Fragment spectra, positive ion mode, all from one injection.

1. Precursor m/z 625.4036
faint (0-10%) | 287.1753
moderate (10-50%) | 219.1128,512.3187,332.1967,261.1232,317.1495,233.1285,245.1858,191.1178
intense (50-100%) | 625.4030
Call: No confident match or formula. Eluted at 3.9 min.

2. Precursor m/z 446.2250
faint (0-10%) | 182.1174 [C10H16NO2+],183.0762 [C8H11N2O3+],235.1052 [C10H16N2NaO3+],304.1992 [C15H27N3NaO2+],132.1018 [C6H14NO2+]
moderate (10-50%) | 348.1893 [C16H27N3NaO4+ loss of C5H6O2],333.1418 [C15H22N2NaO5+],228.1230 [C11H18NO4+],270.1338 [C13H20NO5+]
intense (50-100%) | 446.2261 [precursor]
Call: Ion formula probably C21H33N3NaO6+. This ion alone may not settle the call. Eluted at 3.9 min.

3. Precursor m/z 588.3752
moderate (10-50%) | 183.1491 [C10H19N2O+],443.3015 [C25H39N4O3+],324.2282 [C17H30N3O3+],471.2967 [C26H39N4O4+],199.1803 [C11H23N2O+],231.1703 [C11H23N2O3+]
intense (50-100%) | 245.1284 [C14H17N2O2+],358.2125 [C20H28N3O3+],211.1440 [C11H19N2O2+],217.1335 [C13H17N2O+]
Call: Tentatively CCC(C)C(NC(=O)C1CCCN1C(=O)C(N)Cc1ccccc1)C(=O)NC(CC(C)C)C(=O)NC(C(=O)O)C(C)C or a related isomer (C31H49N5O6, [M+H]+). Eluted at 3.9 min.
Possible structures for C31H49N5O6 [M+H]+ (probability): CCC(C)C(NC(=O)C(NC(=O)C1CCCN1C(=O)C(N)Cc1ccccc1)C(C)CC)C(=O)NC(C(=O)O)C(C)C: 0.15; CCC(C)C(NC(=O)C1CCCN1C(=O)C(N)Cc1ccccc1)C(=O)NC(CC(C)C)C(=O)NC(C(=O)O)C(C)C: 0.04; not listed: 0.81

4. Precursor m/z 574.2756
moderate (10-50%) | 265.1546 [C14H21N2O3+],393.1808 [C23H25N2O4+],291.1491 [C19H19N2O+],337.1545 [C20H21N2O3+],295.1440 [C18H19N2O2+],345.1597
intense (50-100%) | 309.1597 [C19H21N2O2+],120.0807,162.0913 [C10H12NO+],267.1491 [C17H19N2O+]
Call: Likely formula C29H39N3O9 ([M+H]+, ion C29H40N3O9+). Eluted at 4.0 min.

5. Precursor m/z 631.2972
faint (0-10%) | 280.1372,136.0756 [C8H10NO+]
moderate (10-50%) | 120.0807,281.1860 [C15H25N2O3+],379.1653 [C22H23N2O4+],232.0968 [C13H14NO3+],214.0861 [C13H12NO2+],276.0867 [C14H14NO5+]
intense (50-100%) | 279.1339 [C14H19N2O4+],229.1546 [C11H21N2O3+]
Call: Likely formula C31H42N4O10 ([M+H]+, ion C31H43N4O10+). A better scan would help confirm this. Eluted at 4.0 min.

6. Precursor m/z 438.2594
faint (0-10%) | 212.0917 [C10H14NO4+],341.2070 [C17H29N2O5+ loss of C5H7NO],167.0897,194.0811,308.1693
moderate (10-50%) | 307.1651 [C16H23N2O4+],438.2596 [precursor],280.1740
intense (50-100%) | 279.1703 [C15H23N2O3+],166.0863 [C9H12NO2+]
Call: Likely formula C22H35N3O6 ([M+H]+, ion C22H36N3O6+). Eluted at 4.1 min.

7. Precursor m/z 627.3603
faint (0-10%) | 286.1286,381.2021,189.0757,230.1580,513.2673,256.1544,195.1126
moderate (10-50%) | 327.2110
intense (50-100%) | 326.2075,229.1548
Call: Ranked ion formulas (unconfirmed): C30H51N4O10+, score 0.12. Eluted at 4.1 min.

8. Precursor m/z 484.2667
moderate (10-50%) | 166.0863 [C9H12NO2+],280.1739,279.1704 [C15H23N2O3+],167.0897,164.1071 [C10H14NO+]
intense (50-100%) | 295.2017 [C16H27N2O3+],182.1176 [C10H16NO2+],339.1916 [C17H27N2O5+],226.1074 [C11H16NO4+],189.0757 [C8H13O5+]
Call: Ion formula probably C23H38N3O8+. This ion alone may not settle the call. Eluted at 4.2 min.

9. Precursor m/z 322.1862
faint (0-10%) | 111.0804 [C7H11O+],123.0803 [C8H11O+],276.1228,113.0597,136.1119,279.1701,277.1543,158.0526
moderate (10-50%) | 203.0914 [C9H15O5+]
intense (50-100%) | 157.0497 [C7H9O4+]
Call: Likely formula C14H24O7 ([M+NH4]+, ion C14H28NO7+). Eluted at 4.2 min.

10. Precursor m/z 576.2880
faint (0-10%) | 343.1628 [C17H24N2NaO4+],462.2759,463.2893,576.2947 [precursor]
moderate (10-50%) | 457.2500,461.2736
intense (50-100%) | 456.2469 [C23H35N3NaO5+]
Call: Likely formula C27H43N3O9 ([M+Na]+, ion C27H43N3NaO9+). This ion alone may not settle the call. Eluted at 4.3 min.

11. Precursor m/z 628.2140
faint (0-10%) | 307.1006,198.0913 [C13H12NO+],166.0863,214.0861,261.0950,307.1653,120.0807
moderate (10-50%) | 260.0918 [C14H14NO4+],242.0812 [C14H12NO3+]
intense (50-100%) | 306.0972 [C15H16NO6+]
Call: Ion formula probably C30H34N3O12+. This ion alone may not settle the call. Eluted at 4.3 min.

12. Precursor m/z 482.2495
faint (0-10%) | 323.1601 [C16H23N2O5+],167.0897,194.0812 [C10H12NO3+]
moderate (10-50%) | 307.1652 [C16H23N2O4+],210.0761 [C10H12NO4+],341.2072 [C17H29N2O5+],438.2598 [C22H36N3O6+ loss of CO2],280.1739
intense (50-100%) | 166.0863 [C9H12NO2+],279.1703 [C15H23N2O3+]
Call: Ion formula probably C23H36N3O8+. This ion alone may not settle the call. Eluted at 4.3 min.

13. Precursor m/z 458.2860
faint (0-10%) | 341.2072 [C17H29N2O5+],212.0918 [C10H14NO4+],213.0953
moderate (10-50%) | 214.1074 [C10H16NO4+],327.1918 [C16H27N2O5+],182.1176 [C10H16NO2+],200.1281 [C10H18NO3+],231.1705 [C11H23N2O3+],237.1022 [C15H13N2O+]
intense (50-100%) | 228.1231 [C11H18NO4+]
Call: Likely formula C22H39N3O7 ([M+H]+, ion C22H40N3O7+). Eluted at 4.4 min.

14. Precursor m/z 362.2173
faint (0-10%) | 146.0599 [C9H8NO+],301.1182
moderate (10-50%) | 228.1020,299.1026,328.0819,345.1079,189.0740
intense (50-100%) | 188.0706 [C11H10NO2+],130.0652 [C9H8N+],272.0918
Call: Likely formula C17H31NO7 ([M+H]+, ion C17H32NO7+). Eluted at 4.4 min.

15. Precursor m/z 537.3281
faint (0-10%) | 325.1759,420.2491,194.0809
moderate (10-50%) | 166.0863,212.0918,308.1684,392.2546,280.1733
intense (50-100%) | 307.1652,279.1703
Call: Ranked ion formulas (unconfirmed): C27H45N4O7+, score 0.35. Eluted at 4.4 min.

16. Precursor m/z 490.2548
faint (0-10%) | 120.0808,182.1175 [C10H16NO2+],331.1289 [C17H19N2O5+],166.0863 [C9H12NO2+]
moderate (10-50%) | 263.1390 [C14H19N2O3+],360.1635,212.0917 [C10H14NO4+],228.1231 [C11H18NO4+],325.1758 [C16H25N2O5+]
intense (50-100%) | 359.1602 [C19H23N2O5+]
Call: Likely formula C25H35N3O7 ([M+H]+, ion C25H36N3O7+). Eluted at 4.4 min.

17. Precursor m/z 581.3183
faint (0-10%) | 392.2543 [C21H34N3O4+],308.1689,279.1359,420.2499,325.1756 [C16H25N2O5+]
moderate (10-50%) | 166.0863 [C9H12NO2+],280.1738,212.0918 [C10H14NO4+]
intense (50-100%) | 279.1703 [C15H23N2O3+],307.1652 [C16H23N2O4+]
Call: Ion formula probably C26H46N4NaO9+. This ion alone may not settle the call. Eluted at 4.4 min.

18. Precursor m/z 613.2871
faint (0-10%) | 342.1531,167.0899,230.1577,216.1021
moderate (10-50%) | 341.1497 [C19H21N2O4+],212.0917 [C10H14NO4+],314.1582
intense (50-100%) | 313.1547 [C18H21N2O3+],166.0863 [C9H12NO2+],229.1548 [C11H21N2O3+]
Call: Ion formula probably C31H41N4O9+. This ion alone may not settle the call. Eluted at 4.5 min.

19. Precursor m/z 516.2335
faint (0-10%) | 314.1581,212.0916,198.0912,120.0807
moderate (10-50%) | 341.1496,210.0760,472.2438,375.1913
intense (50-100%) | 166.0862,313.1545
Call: Precursor loses CO2 to 472.2438, C8H13NO5 to 313.1545. Eluted at 4.7 min.

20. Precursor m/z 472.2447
faint (0-10%) | 200.1283 [C10H18NO3+]
moderate (10-50%) | 341.2069 [C17H29N2O5+],472.2445 [precursor],182.1174 [C10H16NO2+],341.1498 [C19H21N2O4+],375.1910 [C20H27N2O5+ loss of C5H7NO],212.0922 [C10H14NO4+]
intense (50-100%) | 228.1231 [C11H18NO4+],166.0863 [C9H12NO2+],313.1546 [C18H21N2O3+]
Call: Ion formula probably C25H34N3O6+. This ion alone may not settle the call. Eluted at 4.8 min.

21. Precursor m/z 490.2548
moderate (10-50%) | 359.1602 [C19H23N2O5+],182.1176 [C10H16NO2+],184.0968 [C9H14NO3+],228.1230 [C11H18NO4+],281.1861 [C15H25N2O3+],263.1390 [C14H19N2O3+],210.1127 [C11H16NO3+]
intense (50-100%) | 229.1547 [C11H21N2O3+],212.0917 [C10H14NO4+],325.1758 [C16H25N2O5+]
Call: Likely formula C25H35N3O7 ([M+H]+, ion C25H36N3O7+). Eluted at 4.8 min.

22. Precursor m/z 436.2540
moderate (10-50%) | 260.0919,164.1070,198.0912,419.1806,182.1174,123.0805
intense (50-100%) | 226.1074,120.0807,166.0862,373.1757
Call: Low-mass fragments fit 164.1070 C10H14NO+, 123.0805 C8H11O+. Ranked ion formulas (unconfirmed): C20H38NO9+, score 0.45. Eluted at 4.8 min.

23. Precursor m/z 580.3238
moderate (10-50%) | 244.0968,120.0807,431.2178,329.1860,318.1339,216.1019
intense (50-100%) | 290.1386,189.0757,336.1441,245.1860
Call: Ranked ion formulas (unconfirmed): C29H46N3O9+, score 0.22. Eluted at 4.8 min.

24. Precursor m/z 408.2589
moderate (10-50%) | 131.0702 [C6H11O3+],109.0648 [C7H9O+],129.0545 [C6H9O3+],125.0595 [C7H9O2+],408.2589 [precursor]
intense (50-100%) | 113.0597 [C6H9O2+],101.0598 [C5H9O2+],115.0753 [C6H11O2+],111.0804 [C7H11O+],123.0805 [C8H11O+]
Call: Ion formula probably C19H38NO8+. Eluted at 4.8 min.

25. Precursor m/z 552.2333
faint (0-10%) | 364.1735,345.1598 [C22H21N2O2+],222.1278 [C16H16N+],317.1653 [C21H21N2O+]
moderate (10-50%) | 363.1701 [C22H23N2O3+],216.1019 [C13H14NO2+],198.0912 [C13H12NO+],260.0916 [C14H14NO4+],407.1597 [C23H23N2O5+]
intense (50-100%) | 120.0807
Call: Ion formula probably C29H34N3O8+. Eluted at 4.9 min.

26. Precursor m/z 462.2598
faint (0-10%) | 304.1742,146.0963 [C10H12N+],121.0841,123.0804 [C8H11O+]
moderate (10-50%) | 259.1805 [C16H23N2O+],112.1121 [C7H14N+],190.0862 [C11H12NO2+],156.1020 [C8H14NO2+]
intense (50-100%) | 120.0808,303.1702 [C17H23N2O3+]
Call: Likely formula C24H35N3O6 ([M+H]+, ion C24H36N3O6+). Likely class: Carboxylic acids and derivatives. Eluted at 4.9 min.

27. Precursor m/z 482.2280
faint (0-10%) | 338.1578,115.0753 [C6H11O2+],131.0703 [C6H11O3+],101.0597 [C5H9O2+],291.1700 [C16H23N2O3+]
moderate (10-50%) | 337.1545 [C20H21N2O3+],293.1648 [C19H21N2O+],146.0964 [C10H12N+],190.0862 [C11H12NO2+]
intense (50-100%) | 120.0808
Call: Likely formula C26H31N3O6 ([M+H]+, ion C26H32N3O6+). Eluted at 5.0 min.

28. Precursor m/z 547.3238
faint (0-10%) | 382.2449 [C18H32N5O4+],401.2590,305.1611 [C15H21N4O3+],115.0865 [C5H11N2O+],166.0863 [C9H12NO2+],120.0806,112.0869 [C5H10N3+]
moderate (10-50%) | 198.1487 [C11H20NO2+]
intense (50-100%) | 547.3235 [precursor],400.2554 [C18H34N5O5+]
Call: Likely formula C27H42N6O6 ([M+H]+, ion C27H43N6O6+). Eluted at 5.0 min.

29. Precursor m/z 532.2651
faint (0-10%) | 288.0862 [C15H14NO5+],182.1174 [C10H16NO2+]
moderate (10-50%) | 373.1756 [C20H25N2O5+],198.0913 [C13H12NO+],120.0808,311.1755 [C19H23N2O2+],330.1899
intense (50-100%) | 329.1859 [C19H25N2O3+],216.1019 [C13H14NO2+],260.0917 [C14H14NO4+]
Call: Likely formula C27H37N3O8 ([M+H]+, ion C27H38N3O8+). Eluted at 5.1 min.

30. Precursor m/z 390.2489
faint (0-10%) | 101.0597 [C5H9O2+],115.0754 [C6H11O2+],109.0647 [C7H9O+],111.0803 [C7H11O+]
moderate (10-50%) | 149.0235 [C8H5O3+],232.1335,123.0805 [C8H11O+],113.0597 [C6H9O2+],169.0858 [C9H13O3+]
intense (50-100%) | 132.1020
Call: Ion formula probably C19H36NO7+. The call may need more than this one scan. Eluted at 6.3 min.

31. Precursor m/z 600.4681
faint (0-10%) | 221.1385 [C10H21O5+],131.0701,371.2277,134.0892,113.0597,123.0802,283.1748
moderate (10-50%) | 177.1122 [C8H17O4+],415.2538 [C18H39O10+]
intense (50-100%) | 133.0859 [C6H13O3+]
Call: [M+NH4]+ of C30H62O10; probably Polidocanol, CCCCCCCCCCCCOCCOCCOCCOCCOCCOCCOCCOCCOCCO or a near isomer. Likely class: Organooxygen compounds. Eluted at 7.7 min.
Possible structures for C30H62O10 [M+NH4]+ (probability): Polidocanol, CCCCCCCCCCCCOCCOCCOCCOCCOCCOCCOCCOCCOCCO: 0.76; not listed: 0.24

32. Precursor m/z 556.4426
faint (0-10%) | 327.2021 [C14H31O8+],283.1753 [C12H27O7+],221.1382 [C10H21O5+],131.0704,134.0893,123.0804,239.1491
moderate (10-50%) | 177.1122 [C8H17O4+],371.2278 [C16H35O9+]
intense (50-100%) | 133.0859 [C6H13O3+]
Call: Tentatively Octaethylene glycol monododecyl ether, CCCCCCCCCCCCOCCOCCOCCOCCOCCOCCOCCOCCO or a related isomer (C28H58O9, [M+NH4]+). Likely class: Organooxygen compounds. Eluted at 7.8 min.
Possible structures for C28H58O9 [M+NH4]+ (probability): Octaethylene glycol monododecyl ether, CCCCCCCCCCCCOCCOCCOCCOCCOCCOCCOCCOCCO: 0.68; not listed: 0.32

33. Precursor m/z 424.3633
faint (0-10%) | 195.1228 [C8H19O5+],240.1525,134.0891,123.0417,123.0804
moderate (10-50%) | 177.1121,151.0965 [C6H15O4+]
intense (50-100%) | 239.1489 [C10H23O6+],133.0859
Call: [M+NH4]+ of C22H46O6; probably Laureth-5, CCCCCCCCCCCCOCCOCCOCCOCCOCCO or a near isomer. Eluted at 7.8 min.
Possible structures for C22H46O6 [M+NH4]+ (probability): Laureth-5, CCCCCCCCCCCCOCCOCCOCCOCCOCCO: 0.44; CCCCCCCCCCC(C)OCCOCCOCCOCCOCCO: 0.17; CCCCCCCCCC(CC)OCCOCCOCCOCCOCCO: 0.04; CCCCCCCC(CCCC)OCCOCCOCCOCCOCCO: 0.03; not listed: 0.32

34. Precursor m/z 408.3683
faint (0-10%) | 111.0805 [C7H11O+],109.0647 [C7H9O+],177.1118
moderate (10-50%) | 133.0859,408.3631,123.0804 [C8H11O+],113.0596 [C6H9O2+],101.0597 [C5H9O2+],115.0754 [C6H11O2+]
intense (50-100%) | 195.1227 [C8H19O5+]
Call: Tentatively 2-[2-[2-(2-tetradecoxyethoxy)ethoxy]ethoxy]ethanol, CCCCCCCCCCCCCCOCCOCCOCCOCCO or a related isomer (C22H46O5, [M+NH4]+). Eluted at 7.8 min.
Possible structures for C22H46O5 [M+NH4]+ (probability): 2-[2-[2-(2-tetradecoxyethoxy)ethoxy]ethoxy]ethanol, CCCCCCCCCCCCCCOCCOCCOCCOCCO: 0.67; not listed: 0.33

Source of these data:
Organism or sample type: Methylibium sp. CF468
Acquired on: Q Exactive
Method: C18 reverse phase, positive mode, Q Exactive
Strain: Methylibium sp. CF468
Medium: R2A
Extract: methanol-water (1:1)
Material: culture supernatant
Title: Populus trees 153 microbial isolates
Tags: Populus tree, Plant-microbiome
Repository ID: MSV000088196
